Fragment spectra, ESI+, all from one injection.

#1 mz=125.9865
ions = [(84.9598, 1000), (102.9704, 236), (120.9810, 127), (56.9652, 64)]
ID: Likely calcium adduct ion: CaC3H4NO2+. Retention 3.8 min.

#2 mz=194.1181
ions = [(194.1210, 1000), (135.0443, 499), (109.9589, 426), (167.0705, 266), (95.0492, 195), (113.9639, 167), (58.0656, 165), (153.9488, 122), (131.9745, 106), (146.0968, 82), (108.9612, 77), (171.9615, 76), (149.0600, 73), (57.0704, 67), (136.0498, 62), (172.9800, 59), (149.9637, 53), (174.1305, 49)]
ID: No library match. Formula: undetermined. Losses from the precursor: C2H7N to 149.0600, C3H9N to 135.0443. Low-mass fragments fit 58.0656 C3H8N+, 57.0704 C4H9+. Retention 3.8 min.

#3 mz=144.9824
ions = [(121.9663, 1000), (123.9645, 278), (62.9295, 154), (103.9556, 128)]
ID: Likely inorganic or metal-containing ion. Retention 4.1 min.

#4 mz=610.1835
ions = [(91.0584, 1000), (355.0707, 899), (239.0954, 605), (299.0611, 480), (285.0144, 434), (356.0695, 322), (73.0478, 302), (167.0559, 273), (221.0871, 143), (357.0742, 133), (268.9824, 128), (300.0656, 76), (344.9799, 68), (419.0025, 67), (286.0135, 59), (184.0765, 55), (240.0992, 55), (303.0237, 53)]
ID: Likely siloxane background ion. Retention 3.9 min.

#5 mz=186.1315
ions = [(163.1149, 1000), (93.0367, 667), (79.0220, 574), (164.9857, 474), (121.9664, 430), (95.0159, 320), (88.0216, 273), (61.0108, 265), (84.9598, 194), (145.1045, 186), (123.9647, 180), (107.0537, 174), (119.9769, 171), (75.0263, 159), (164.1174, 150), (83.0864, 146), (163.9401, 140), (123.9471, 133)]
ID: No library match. Formula: undetermined. Low-mass fragments fit 83.0864 C6H11+. Retention 3.9 min.

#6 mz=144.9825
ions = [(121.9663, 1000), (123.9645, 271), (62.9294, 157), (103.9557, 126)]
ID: Likely inorganic or metal-containing ion. Retention 3.8 min.

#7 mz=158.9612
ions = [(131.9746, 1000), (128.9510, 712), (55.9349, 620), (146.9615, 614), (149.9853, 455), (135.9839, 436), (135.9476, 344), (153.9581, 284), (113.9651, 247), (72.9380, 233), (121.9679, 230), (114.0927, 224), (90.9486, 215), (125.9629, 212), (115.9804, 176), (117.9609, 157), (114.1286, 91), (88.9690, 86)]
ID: Likely inorganic or metal-containing ion. Retention 3.9 min.

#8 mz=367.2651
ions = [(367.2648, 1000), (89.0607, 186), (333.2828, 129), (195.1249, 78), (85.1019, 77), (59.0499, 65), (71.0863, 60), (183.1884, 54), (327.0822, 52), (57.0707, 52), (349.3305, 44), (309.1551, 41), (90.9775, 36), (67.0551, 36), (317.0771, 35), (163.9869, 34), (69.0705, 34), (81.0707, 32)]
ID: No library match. Formula: undetermined. Low-mass fragments fit 89.0607 C4H9O2+, 85.1019 C6H13+, 81.0707 C6H9+, 71.0863 C5H11+, 69.0705 C5H9+, 67.0551 C5H7+, 59.0499 C3H7O+, 57.0707 C4H9+. Retention 3.8 min.

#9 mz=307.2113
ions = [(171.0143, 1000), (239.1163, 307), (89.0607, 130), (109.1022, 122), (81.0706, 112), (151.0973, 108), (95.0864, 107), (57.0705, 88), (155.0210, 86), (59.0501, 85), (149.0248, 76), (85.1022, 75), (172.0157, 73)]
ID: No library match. Formula: undetermined. Low-mass fragments fit 109.1022 C8H13+, 95.0864 C7H11+, 89.0607 C4H9O2+, 85.1022 C6H13+, 81.0706 C6H9+, 59.0501 C3H7O+, 57.0705 C4H9+. Retention 4.1 min.

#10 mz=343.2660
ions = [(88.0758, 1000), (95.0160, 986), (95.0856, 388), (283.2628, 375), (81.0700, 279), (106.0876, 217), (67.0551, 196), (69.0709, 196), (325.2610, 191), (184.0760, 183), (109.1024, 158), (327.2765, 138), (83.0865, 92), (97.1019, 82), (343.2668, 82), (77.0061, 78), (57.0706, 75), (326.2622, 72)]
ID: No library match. Formula: undetermined. Low-mass fragments fit 109.1024 C8H13+, 106.0876 C4H12NO2+, 97.1019 C7H13+, 88.0758 C4H10NO+, 83.0865 C6H11+, 69.0709 C5H9+, 67.0551 C5H7+, 57.0706 C4H9+. Retention 3.7 min.

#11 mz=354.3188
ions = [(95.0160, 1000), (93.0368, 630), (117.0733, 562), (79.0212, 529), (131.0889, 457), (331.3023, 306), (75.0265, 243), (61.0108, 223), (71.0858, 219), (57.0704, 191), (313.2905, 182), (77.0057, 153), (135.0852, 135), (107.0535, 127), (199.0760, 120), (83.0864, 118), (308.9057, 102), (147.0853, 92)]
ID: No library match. Formula: undetermined. Low-mass fragments fit 83.0864 C6H11+, 71.0858 C5H11+, 57.0704 C4H9+. Retention 3.9 min.

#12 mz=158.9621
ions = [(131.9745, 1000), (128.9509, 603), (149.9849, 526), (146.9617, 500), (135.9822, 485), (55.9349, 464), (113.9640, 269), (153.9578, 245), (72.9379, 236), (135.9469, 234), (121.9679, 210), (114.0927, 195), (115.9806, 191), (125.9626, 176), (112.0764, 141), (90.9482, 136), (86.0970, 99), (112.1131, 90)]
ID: Likely inorganic or metal-containing ion. Retention 4.1 min.

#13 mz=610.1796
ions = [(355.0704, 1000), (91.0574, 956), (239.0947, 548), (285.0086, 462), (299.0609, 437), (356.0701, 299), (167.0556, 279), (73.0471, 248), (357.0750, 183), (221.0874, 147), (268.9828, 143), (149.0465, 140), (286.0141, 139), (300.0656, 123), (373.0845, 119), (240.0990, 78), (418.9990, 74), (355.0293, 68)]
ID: Likely siloxane background ion. Retention 4.1 min.

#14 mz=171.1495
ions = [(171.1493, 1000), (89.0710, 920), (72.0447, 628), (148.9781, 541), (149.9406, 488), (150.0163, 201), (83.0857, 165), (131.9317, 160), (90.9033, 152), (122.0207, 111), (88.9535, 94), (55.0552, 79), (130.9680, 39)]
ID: Tentatively 3-Cyclohexyl-1,1-dimethylurea, CN(C)C(=O)NC1CCCCC1 (C9H18N2O, [M+H]+). Retention 4.1 min.

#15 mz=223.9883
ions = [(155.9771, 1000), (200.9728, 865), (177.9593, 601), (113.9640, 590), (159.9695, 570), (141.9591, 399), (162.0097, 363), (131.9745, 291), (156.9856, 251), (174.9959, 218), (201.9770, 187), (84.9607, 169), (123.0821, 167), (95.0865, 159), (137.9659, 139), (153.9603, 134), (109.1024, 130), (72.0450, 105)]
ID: Likely inorganic or metal-containing ion. Retention 4.1 min.

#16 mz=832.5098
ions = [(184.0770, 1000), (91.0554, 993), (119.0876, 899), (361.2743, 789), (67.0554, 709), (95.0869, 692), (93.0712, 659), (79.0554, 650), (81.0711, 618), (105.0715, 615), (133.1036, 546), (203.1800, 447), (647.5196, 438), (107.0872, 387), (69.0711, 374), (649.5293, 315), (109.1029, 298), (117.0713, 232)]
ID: Likely the lipid PS 40:8 (C46H74NO10P, [M+H]+). Retention 4.0 min.
Peak assignments: 67.0554 = C5H7+; 69.0711 = C5H9+; 79.0554 = C6H7+; 81.0711 = C6H9+; 91.0554 = C7H7+; 93.0712 = C7H9+; 95.0869 = C7H11+; 105.0715 = C8H9+; 107.0872 = C8H11+; 109.1029 = C8H13+; 117.0713 = C9H9+; 119.0876 = C9H11+; 184.0770 = C12H10NO+; 203.1800 = C15H23+; 361.2743 = C23H37O3+

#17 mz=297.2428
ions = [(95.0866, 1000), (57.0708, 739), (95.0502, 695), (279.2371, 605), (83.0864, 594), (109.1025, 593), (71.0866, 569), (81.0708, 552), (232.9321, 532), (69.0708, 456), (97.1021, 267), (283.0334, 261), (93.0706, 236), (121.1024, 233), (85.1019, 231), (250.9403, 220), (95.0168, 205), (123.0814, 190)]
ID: Ion formula C18H33O3+; adduct and structure open. A better scan would help confirm this. Retention 3.9 min.
Peak assignments: 57.0708 = C4H9+; 69.0708 = C5H9+; 71.0866 = C5H11+; 81.0708 = C6H9+; 83.0864 = C6H11+; 85.1019 = C6H13+; 93.0706 = C7H9+; 95.0502 = C6H7O+; 95.0866 = C7H11+; 97.1021 = C7H13+; 109.1025 = C8H13+; 121.1024 = C9H13+; 123.0814 = C8H11O+

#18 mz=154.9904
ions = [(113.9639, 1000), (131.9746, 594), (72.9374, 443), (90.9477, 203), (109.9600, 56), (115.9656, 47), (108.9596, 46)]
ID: Likely inorganic or metal-containing ion. Retention 3.8 min.

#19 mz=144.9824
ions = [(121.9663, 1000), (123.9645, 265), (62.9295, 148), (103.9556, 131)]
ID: Likely inorganic or metal-containing ion. Retention 4.0 min.

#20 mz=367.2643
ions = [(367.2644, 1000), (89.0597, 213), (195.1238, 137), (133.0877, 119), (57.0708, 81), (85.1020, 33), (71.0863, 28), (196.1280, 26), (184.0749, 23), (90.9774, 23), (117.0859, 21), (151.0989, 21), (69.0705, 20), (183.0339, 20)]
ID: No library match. Formula: undetermined. Low-mass fragments fit 89.0597 C4H9O2+, 85.1020 C6H13+, 71.0863 C5H11+, 69.0705 C5H9+, 57.0708 C4H9+. Retention 4.1 min.

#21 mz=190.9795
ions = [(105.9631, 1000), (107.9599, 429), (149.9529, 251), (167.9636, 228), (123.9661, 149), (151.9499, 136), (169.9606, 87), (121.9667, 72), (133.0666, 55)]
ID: Likely inorganic or metal-containing ion. Retention 4.0 min.

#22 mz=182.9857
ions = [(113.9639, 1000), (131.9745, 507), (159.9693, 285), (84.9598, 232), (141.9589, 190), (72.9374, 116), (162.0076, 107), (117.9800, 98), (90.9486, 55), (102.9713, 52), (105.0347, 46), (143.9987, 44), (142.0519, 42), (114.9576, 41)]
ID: Likely inorganic or metal-containing ion. Retention 4.0 min.

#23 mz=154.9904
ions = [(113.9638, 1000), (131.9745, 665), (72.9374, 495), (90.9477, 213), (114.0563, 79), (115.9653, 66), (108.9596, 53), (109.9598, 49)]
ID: Likely inorganic or metal-containing ion. Retention 3.9 min.

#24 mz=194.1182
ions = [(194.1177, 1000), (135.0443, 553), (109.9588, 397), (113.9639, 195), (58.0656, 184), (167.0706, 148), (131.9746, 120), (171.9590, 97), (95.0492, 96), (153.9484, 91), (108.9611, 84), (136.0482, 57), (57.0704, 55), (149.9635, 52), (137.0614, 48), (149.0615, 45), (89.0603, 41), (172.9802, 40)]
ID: Ion formula C11H16NO2+; adduct and structure open. Retention 4.1 min.

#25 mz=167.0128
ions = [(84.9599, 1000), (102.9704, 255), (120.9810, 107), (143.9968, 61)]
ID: Likely inorganic or metal-containing ion. Retention 4.0 min.

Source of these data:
Acquired on: Q-Exactive
This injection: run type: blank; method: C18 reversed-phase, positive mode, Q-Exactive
Title: Mouse Blood Metabolites
